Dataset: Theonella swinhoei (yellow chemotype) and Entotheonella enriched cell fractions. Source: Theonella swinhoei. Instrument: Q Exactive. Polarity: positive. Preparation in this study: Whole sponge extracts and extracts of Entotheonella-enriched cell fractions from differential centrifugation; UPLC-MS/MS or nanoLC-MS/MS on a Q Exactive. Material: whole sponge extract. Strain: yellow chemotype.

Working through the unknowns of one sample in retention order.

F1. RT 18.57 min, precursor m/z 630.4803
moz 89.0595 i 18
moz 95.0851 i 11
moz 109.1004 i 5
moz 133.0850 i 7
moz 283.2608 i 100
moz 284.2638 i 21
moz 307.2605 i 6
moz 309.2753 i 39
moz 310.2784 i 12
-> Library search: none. Ranked ion formulas (unconfirmed): C37H64N3O5+ 0.09. By mass alone: 133.0850 C6H13O3+, 109.1004 C8H13+, 95.0851 C7H11+, 89.0595 C4H9O2+. Possible markers: 89.0595 (polyethylene glycol unit).

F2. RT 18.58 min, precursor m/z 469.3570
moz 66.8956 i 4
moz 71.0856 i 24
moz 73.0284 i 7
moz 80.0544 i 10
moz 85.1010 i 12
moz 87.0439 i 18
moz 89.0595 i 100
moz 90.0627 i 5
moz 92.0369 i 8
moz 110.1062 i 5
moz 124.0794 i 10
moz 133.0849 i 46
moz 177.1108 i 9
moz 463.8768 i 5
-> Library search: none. No formula scored well. By mass alone: 133.0849 C6H13O3+, 89.0595 C4H9O2+, 87.0439 C4H7O2+, 85.1010 C6H13+, 73.0284 C3H5O2+, 71.0856 C5H11+. Possible markers: 133.0849 (polyethylene glycol unit), 89.0595 (polyethylene glycol unit).

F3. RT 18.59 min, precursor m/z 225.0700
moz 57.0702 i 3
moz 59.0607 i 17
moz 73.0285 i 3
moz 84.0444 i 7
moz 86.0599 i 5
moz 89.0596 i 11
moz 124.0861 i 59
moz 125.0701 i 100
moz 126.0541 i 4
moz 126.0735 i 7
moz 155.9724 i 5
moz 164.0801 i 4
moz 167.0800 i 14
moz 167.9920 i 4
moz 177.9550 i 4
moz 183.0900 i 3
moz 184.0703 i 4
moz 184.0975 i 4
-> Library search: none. No formula scored well. By mass alone: 125.0701 C6H9N2O+, 84.0444 C4H6NO+, 59.0607 C2H7N2+.

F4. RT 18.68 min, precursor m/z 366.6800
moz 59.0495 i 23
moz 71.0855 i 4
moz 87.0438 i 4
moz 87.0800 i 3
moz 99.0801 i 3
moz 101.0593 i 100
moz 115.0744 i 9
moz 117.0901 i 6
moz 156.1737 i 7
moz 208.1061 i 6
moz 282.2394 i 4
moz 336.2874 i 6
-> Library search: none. No formula scored well. By mass alone: 156.1737 C10H22N+, 117.0901 C6H13O2+, 101.0593 C5H9O2+, 59.0495 C3H7O+.

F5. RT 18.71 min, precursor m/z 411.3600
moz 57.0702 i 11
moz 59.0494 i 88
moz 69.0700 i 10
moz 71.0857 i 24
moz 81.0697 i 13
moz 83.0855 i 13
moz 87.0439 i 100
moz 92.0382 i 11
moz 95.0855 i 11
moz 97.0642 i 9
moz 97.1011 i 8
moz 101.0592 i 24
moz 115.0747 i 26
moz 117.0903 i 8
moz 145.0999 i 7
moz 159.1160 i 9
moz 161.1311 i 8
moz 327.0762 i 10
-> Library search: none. No formula scored well. By mass alone: 161.1311 C12H17+, 159.1160 C12H15+, 145.0999 C11H13+, 117.0903 C6H13O2+, 115.0747 C6H11O2+, 101.0592 C5H9O2+, 97.1011 C7H13+, 97.0642 C6H9O+, 95.0855 C7H11+, 87.0439 C4H7O2+, 83.0855 C6H11+, 81.0697 C6H9+, 71.0857 C5H11+, 69.0700 C5H9+, 59.0494 C3H7O+, 57.0702 C4H9+.

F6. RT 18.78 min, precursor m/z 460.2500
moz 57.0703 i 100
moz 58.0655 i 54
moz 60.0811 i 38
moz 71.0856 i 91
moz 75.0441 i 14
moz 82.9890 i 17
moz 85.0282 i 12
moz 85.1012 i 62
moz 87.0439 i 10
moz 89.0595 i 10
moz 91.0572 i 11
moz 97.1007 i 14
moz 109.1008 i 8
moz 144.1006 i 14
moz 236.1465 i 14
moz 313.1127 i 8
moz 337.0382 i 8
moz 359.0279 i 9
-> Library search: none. No formula scored well. By mass alone: 109.1008 C8H13+, 97.1007 C7H13+, 89.0595 C4H9O2+, 87.0439 C4H7O2+, 85.1012 C6H13+, 85.0282 C4H5O2+, 75.0441 C3H7O2+, 71.0856 C5H11+, 60.0811 C3H10N+, 58.0655 C3H8N+.

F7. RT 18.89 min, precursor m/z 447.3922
moz 57.0703 i 97 id C4H9+
moz 71.0857 i 100 id C5H11+
moz 72.0888 i 4
moz 82.9892 i 79 id H4O3P+
moz 85.1010 i 76 id C6H13+
moz 86.1042 i 4
moz 92.0365 i 5
-> C26H56O3P+; most likely C26H55O3P as [M+H]+. No structure assigned.
Possible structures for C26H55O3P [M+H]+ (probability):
- ditridecyl hydrogen phosphite, CCCCCCCCCCCCCOP(O)OCCCCCCCCCCCCC: 30%
- bis(11-methyldodecyl) hydrogen phosphite, CC(C)CCCCCCCCCCOP(O)OCCCCCCCCCCC(C)C: 7%
- octyl bis(3,5,5-trimethylhexyl) phosphite, CCCCCCCCOP(OCCC(C)CC(C)(C)C)OCCC(C)CC(C)(C)C: 4%
- decyl dioctyl phosphite, CCCCCCCCCCOP(OCCCCCCCC)OCCCCCCCC: 4%
- CC(C)CCCCCCCOP(OCCCCCC(C)C)OCCCCCC(C)C (in silico): 3%
- something else: 52%

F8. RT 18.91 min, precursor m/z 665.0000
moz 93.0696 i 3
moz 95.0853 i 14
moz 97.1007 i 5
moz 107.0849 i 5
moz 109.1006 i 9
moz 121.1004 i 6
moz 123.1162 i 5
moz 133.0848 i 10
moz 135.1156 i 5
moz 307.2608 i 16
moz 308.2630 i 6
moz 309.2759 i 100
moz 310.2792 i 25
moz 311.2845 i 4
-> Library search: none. No formula scored well. By mass alone: 121.1004 C9H13+, 109.1006 C8H13+, 95.0853 C7H11+.

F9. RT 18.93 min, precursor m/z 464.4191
moz 57.0703 i 97 id C4H9+
moz 69.0700 i 6 id C5H9+
moz 71.0857 i 100 id C5H11+
moz 72.0891 i 6
moz 82.9893 i 74 id H4O3P+
moz 85.1010 i 62 id C6H13+
moz 99.1167 i 11 id C7H15+
moz 108.8871 i 5
moz 223.0632 i 6
moz 225.0412 i 21
moz 267.7810 i 5
moz 299.0590 i 23
moz 301.0547 i 6
moz 343.3078 i 6
-> Ion formula probably C26H59NO3P+. This ion alone may not settle the call.

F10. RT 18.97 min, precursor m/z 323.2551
moz 57.0339 i 3 id C3H5O+
moz 58.0891 i 2
moz 59.0495 i 6 id C3H7O+
moz 87.0437 i 14 id C4H7O2+
moz 91.9951 i 3
moz 92.0369 i 5
moz 97.0644 i 3 id C6H9O+
moz 115.0747 i 22 id C6H11O2+
moz 175.9183 i 3
moz 233.1508 i 4
moz 323.2549 i 100 id C20H35O3+ precursor
-> Ion formula probably C20H35O3+.
Possible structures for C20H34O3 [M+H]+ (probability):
- CC(CCC1(C)C(C)CCC2(C)C(CO)=CCCC21)CC(=O)O: 9%
- CC1(CCC2C(C)(O)C=CC3C(C)(C)CCCC23C)OCCO1: 5%
- CC1(CCC2C3(CCC4C(C)(C)CCCC42C)CO3)OCCO1: 5%
- something else: 81%

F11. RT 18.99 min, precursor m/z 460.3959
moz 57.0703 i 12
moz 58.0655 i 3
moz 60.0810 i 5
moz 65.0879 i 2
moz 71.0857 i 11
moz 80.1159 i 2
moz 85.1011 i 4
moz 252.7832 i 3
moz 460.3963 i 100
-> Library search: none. No formula scored well. By mass alone: 85.1011 C6H13+, 71.0857 C5H11+, 60.0810 C3H10N+.

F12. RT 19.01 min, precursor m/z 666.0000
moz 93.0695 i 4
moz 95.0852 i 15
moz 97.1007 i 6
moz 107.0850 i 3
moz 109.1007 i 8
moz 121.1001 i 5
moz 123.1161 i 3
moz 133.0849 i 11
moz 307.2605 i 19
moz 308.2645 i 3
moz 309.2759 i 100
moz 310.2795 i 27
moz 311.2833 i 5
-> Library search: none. No formula scored well. By mass alone: 133.0849 C6H13O3+, 121.1001 C9H13+, 109.1007 C8H13+, 97.1007 C7H13+, 95.0852 C7H11+.

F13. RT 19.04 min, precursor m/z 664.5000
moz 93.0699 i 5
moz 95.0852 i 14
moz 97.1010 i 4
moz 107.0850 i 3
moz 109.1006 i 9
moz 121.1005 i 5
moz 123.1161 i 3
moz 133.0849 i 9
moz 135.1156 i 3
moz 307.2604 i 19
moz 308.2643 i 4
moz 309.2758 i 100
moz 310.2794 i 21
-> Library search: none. No formula scored well. By mass alone: 133.0849 C6H13O3+, 109.1006 C8H13+, 95.0852 C7H11+, 93.0699 C7H9+.

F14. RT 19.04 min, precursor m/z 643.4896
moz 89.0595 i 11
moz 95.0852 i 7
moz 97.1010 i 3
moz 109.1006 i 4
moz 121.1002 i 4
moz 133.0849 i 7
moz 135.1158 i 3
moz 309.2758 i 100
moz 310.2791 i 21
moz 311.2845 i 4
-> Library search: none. No formula scored well. By mass alone: 95.0852 C7H11+, 89.0595 C4H9O2+.

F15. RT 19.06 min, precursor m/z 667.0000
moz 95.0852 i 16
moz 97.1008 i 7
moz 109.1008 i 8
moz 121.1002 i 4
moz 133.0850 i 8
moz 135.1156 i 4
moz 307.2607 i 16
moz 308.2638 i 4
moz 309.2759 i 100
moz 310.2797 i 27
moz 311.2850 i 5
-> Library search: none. No formula scored well. By mass alone: 133.0850 C6H13O3+, 109.1008 C8H13+, 97.1008 C7H13+, 95.0852 C7H11+.

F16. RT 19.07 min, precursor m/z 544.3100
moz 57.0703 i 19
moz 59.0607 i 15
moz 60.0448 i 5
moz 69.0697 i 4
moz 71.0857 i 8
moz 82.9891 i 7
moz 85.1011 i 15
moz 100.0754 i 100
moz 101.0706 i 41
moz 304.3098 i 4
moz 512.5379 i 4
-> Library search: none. No formula scored well. By mass alone: 101.0706 C4H9N2O+, 100.0754 C5H10NO+, 85.1011 C6H13+, 71.0857 C5H11+, 59.0607 C2H7N2+.

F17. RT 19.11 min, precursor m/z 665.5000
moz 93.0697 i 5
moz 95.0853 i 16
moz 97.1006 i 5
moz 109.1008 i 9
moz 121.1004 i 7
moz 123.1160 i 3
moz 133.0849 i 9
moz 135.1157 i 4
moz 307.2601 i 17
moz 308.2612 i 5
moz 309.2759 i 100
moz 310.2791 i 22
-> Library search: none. No formula scored well. By mass alone: 133.0849 C6H13O3+, 121.1004 C9H13+, 109.1008 C8H13+, 95.0853 C7H11+.

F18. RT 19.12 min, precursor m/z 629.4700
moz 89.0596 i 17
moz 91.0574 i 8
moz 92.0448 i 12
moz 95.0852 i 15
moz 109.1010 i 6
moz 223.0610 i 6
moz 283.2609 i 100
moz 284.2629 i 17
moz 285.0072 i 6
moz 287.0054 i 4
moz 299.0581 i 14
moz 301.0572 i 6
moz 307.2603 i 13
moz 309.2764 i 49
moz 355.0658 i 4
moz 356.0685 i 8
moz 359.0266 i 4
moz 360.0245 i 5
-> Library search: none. No formula scored well. By mass alone: 109.1010 C8H13+, 95.0852 C7H11+, 89.0596 C4H9O2+. Possible markers: 89.0596 (polyethylene glycol unit).

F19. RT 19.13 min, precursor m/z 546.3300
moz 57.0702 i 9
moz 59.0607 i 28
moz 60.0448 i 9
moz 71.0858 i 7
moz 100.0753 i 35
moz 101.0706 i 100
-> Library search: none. No formula scored well. By mass alone: 101.0706 C4H9N2O+, 100.0753 C5H10NO+, 71.0858 C5H11+, 57.0702 C4H9+.

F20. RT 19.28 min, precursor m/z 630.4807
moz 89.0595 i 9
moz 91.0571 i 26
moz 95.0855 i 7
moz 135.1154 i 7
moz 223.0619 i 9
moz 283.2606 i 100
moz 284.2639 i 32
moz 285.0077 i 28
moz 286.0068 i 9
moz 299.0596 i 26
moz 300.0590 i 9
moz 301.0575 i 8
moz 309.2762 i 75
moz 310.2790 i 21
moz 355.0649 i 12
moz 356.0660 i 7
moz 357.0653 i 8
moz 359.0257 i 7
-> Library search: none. No formula scored well. By mass alone: 95.0855 C7H11+, 89.0595 C4H9O2+.

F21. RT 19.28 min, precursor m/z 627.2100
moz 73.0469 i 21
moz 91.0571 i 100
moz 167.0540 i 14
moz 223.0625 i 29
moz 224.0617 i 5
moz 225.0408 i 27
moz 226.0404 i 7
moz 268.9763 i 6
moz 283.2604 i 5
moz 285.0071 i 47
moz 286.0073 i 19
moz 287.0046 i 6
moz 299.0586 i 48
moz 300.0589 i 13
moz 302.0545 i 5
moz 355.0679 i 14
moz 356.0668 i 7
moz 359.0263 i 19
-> Reads as siloxane background ion.

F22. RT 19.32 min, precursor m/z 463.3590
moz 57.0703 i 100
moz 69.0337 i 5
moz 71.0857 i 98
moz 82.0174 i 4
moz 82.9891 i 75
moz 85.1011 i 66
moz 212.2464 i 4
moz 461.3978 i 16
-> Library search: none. No formula scored well. By mass alone: 85.1011 C6H13+, 71.0857 C5H11+.

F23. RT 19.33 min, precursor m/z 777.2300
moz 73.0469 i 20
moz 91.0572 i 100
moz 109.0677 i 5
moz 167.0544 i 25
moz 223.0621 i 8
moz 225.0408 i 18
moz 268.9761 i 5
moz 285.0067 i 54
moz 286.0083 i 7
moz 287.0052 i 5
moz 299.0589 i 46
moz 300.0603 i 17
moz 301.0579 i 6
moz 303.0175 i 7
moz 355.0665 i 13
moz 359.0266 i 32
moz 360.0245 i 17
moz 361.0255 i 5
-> Reads as siloxane background ion.

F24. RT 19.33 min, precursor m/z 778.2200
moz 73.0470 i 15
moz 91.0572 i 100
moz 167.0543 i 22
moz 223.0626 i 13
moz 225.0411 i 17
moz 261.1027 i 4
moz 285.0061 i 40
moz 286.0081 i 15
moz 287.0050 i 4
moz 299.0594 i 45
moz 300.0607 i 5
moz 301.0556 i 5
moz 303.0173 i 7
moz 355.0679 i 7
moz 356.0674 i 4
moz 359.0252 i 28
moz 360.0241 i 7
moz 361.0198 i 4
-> Reads as siloxane background ion.

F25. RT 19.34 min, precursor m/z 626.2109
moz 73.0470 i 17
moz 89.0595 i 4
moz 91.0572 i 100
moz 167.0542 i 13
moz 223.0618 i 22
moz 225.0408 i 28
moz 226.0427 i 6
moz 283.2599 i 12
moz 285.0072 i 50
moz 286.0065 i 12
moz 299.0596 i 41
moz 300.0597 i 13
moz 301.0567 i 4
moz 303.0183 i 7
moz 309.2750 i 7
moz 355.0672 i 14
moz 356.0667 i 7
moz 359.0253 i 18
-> Reads as siloxane background ion.
